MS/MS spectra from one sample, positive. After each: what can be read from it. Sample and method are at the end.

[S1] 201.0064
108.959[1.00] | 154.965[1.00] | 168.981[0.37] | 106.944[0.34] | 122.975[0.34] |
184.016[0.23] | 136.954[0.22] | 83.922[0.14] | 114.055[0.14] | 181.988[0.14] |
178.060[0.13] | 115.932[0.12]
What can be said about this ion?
Reads as inorganic or metal-containing ion. Elutes at 1487 s.

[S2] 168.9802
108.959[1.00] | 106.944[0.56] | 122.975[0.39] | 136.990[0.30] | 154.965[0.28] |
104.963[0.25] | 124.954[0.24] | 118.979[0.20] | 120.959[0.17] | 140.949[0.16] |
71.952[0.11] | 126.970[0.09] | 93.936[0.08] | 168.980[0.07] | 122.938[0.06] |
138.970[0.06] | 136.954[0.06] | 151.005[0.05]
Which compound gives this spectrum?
Reads as inorganic or metal-containing ion. Elutes at 1487 s.

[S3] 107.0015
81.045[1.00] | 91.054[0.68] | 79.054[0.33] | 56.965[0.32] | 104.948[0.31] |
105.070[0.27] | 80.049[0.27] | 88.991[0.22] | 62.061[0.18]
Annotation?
Losses from the precursor: H2O to 88.991. No confident formula. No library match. Elutes at 1488 s.

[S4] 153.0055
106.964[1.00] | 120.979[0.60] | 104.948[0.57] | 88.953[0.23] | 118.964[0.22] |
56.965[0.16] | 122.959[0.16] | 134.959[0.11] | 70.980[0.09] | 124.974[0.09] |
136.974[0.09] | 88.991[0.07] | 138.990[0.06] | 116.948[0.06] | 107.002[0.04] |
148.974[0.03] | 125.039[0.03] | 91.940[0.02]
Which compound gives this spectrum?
Reads as inorganic or metal-containing ion. Elutes at 1488 s.

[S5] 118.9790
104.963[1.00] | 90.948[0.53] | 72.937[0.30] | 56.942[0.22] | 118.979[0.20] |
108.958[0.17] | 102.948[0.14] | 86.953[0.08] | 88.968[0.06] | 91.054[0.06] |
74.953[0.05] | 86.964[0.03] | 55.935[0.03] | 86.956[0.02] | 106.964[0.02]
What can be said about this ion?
Reads as inorganic or metal-containing ion. Elutes at 1488 s.

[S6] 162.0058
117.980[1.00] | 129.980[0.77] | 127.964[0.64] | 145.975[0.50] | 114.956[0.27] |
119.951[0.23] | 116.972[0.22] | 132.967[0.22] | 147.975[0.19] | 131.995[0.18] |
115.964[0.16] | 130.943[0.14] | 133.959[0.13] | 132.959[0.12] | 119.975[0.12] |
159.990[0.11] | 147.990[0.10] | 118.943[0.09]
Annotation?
Reads as inorganic or metal-containing ion. Elutes at 1488 s.

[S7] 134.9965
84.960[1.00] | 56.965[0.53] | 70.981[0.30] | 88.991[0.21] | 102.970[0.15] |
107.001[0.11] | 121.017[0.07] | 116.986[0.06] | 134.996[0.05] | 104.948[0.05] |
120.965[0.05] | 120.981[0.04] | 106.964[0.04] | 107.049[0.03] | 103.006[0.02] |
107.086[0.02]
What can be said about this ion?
Reads as calcium adduct ion (CaC2H7O4+). Elutes at 1489 s.

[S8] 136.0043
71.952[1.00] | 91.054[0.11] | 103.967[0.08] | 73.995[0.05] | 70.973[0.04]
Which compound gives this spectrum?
Reads as inorganic or metal-containing ion. Elutes at 1489 s.

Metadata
Mass spectrometer: Q Exactive HF
Extract: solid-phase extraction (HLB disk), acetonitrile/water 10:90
Method: LC-HRMS Q Exactive HF, positive mode
Setting: river, Luxembourg monitoring
Material: river surface water
Dataset: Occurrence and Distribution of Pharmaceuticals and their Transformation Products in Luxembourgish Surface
